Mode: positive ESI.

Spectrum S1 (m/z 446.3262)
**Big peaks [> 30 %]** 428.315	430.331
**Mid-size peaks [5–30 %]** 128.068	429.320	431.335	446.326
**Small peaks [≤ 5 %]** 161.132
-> Ion formula C27H44NO4+; adduct and structure open. RT = 3.8 min

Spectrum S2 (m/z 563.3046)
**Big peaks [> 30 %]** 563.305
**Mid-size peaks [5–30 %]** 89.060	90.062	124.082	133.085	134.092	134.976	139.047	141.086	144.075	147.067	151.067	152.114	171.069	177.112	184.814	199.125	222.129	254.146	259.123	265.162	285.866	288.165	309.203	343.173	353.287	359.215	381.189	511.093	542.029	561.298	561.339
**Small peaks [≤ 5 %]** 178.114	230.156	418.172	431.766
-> Ion formula C25H48NaO12+; adduct and structure open. This ion alone may not settle the call. RT = 3.8 min

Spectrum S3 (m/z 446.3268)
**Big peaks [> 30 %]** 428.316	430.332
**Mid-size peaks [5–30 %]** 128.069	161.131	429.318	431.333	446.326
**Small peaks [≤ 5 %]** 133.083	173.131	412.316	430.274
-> Ion formula C27H44NO4+; adduct and structure open. This scan alone may not settle the call. RT = 3.9 min

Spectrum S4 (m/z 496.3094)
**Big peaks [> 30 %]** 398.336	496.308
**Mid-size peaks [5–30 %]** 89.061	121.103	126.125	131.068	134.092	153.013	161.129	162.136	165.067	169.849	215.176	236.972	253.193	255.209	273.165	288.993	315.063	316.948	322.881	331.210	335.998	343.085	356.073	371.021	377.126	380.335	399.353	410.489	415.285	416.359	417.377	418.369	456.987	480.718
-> Ion formula probably C27H46NO5S+. RT = 3.9 min

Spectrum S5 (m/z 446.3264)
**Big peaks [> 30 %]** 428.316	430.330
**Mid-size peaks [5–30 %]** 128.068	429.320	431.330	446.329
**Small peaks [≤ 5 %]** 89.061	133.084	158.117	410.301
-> Ion formula C27H44NO4+; adduct and structure open. This scan alone may not settle the call. RT = 3.9 min

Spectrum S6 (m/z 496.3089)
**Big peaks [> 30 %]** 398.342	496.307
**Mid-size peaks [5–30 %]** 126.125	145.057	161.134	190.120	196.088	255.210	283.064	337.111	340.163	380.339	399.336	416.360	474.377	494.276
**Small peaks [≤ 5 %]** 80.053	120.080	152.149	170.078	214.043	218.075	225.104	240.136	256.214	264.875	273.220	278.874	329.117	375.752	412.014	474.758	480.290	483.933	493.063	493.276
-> Ion formula probably C27H46NO5S+. RT = 3.9 min

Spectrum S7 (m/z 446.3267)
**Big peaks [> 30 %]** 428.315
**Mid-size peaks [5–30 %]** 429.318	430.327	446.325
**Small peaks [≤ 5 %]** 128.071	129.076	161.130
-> Ion formula C27H44NO4+; adduct and structure open. This scan alone may not settle the call. RT = 3.9 min.
Peak formulas, by exact mass: 128.071 C6H10NO2+; 428.315 C27H42NO3+; 446.325 C27H44NO4+ (precursor)

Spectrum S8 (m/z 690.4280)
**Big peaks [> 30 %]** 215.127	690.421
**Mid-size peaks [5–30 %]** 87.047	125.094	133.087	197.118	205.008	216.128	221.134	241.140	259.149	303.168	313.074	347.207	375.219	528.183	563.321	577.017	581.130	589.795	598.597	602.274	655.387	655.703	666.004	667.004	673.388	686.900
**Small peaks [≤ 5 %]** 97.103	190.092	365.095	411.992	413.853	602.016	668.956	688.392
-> Likely formula C31H60O15 ([M+NH4]+, ion C31H64NO15+). This scan alone may not settle the call. RT = 3.9 min.
Peak formulas, by exact mass: 215.127 C11H19O4+; 259.149 C20H19+; 313.074 C10H17O11+; 347.207 C17H31O7+; 655.387 C31H59O14+; 690.421 C31H64NO15+ (precursor)
Possible structures for C31H60O15 [M+NH4]+ (probability): O=C(O)CCCCCCCC(=O)OCCOCCOCCOCCOCCOCCOCCOCCOCCOCCOCCO (in silico) (16%); not listed (84%)

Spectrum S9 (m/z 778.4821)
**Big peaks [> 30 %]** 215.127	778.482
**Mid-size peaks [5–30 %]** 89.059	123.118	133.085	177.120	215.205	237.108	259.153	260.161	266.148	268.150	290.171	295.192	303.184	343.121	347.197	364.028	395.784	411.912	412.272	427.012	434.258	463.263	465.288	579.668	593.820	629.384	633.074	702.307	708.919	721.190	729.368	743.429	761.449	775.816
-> Ion formula C35H72NO17+; adduct and structure open. This scan alone may not settle the call. RT = 4.0 min

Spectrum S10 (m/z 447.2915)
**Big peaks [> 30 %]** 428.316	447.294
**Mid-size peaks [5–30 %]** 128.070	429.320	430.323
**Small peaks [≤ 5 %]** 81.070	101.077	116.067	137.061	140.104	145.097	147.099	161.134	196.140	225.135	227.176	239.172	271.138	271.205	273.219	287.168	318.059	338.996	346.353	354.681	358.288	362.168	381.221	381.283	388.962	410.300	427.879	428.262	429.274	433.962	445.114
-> Ion formula probably C21H44NaO8+. This ion alone may not settle the call. Some main peaks are unassigned, so the spectrum may be mixed. RT = 4.0 min

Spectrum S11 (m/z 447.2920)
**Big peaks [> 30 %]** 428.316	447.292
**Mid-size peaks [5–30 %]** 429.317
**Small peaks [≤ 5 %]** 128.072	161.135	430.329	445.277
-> Ion formula probably C21H44NaO8+. This ion alone may not settle the call. Some main peaks are unassigned, so the spectrum may be mixed. RT = 4.0 min

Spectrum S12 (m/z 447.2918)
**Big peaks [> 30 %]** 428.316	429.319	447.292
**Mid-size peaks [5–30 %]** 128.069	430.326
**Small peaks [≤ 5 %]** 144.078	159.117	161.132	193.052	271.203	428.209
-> Ion formula probably C21H44NaO8+. This ion alone may not settle the call. Some main peaks are unassigned, so the spectrum may be mixed. RT = 4.0 min

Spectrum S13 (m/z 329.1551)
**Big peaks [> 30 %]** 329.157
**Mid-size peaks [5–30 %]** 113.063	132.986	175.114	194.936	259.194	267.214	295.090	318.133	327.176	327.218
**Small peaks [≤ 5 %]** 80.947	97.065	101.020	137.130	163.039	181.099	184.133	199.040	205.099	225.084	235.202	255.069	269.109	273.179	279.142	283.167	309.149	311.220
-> Losses from the precursor: HF to 309.149. Fragments with one fitting formula: 97.065 C6H9O+. No confident formula. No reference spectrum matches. RT = 4.2 min

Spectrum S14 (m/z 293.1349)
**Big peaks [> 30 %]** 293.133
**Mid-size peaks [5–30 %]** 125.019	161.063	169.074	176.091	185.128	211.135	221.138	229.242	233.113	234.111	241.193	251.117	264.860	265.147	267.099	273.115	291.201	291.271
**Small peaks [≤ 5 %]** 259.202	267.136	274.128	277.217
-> Ion formula probably C14H22NaO5+. This scan alone may not settle the call. RT = 4.2 min

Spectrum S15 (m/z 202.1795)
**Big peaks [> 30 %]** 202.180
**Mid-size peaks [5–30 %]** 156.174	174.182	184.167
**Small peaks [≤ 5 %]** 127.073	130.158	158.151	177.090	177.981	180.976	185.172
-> Ion formula C11H24NO2+; adduct and structure open. This scan alone may not settle the call. RT = 4.3 min

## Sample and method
Sample origin: Homo sapiens
Acquired on: maXis impact HD
Method: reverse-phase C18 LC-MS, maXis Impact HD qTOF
Material: stool (fecal swab)
Extract: 90% ethanol-water
Data set: American Gut Phase 1 - Metabolomics
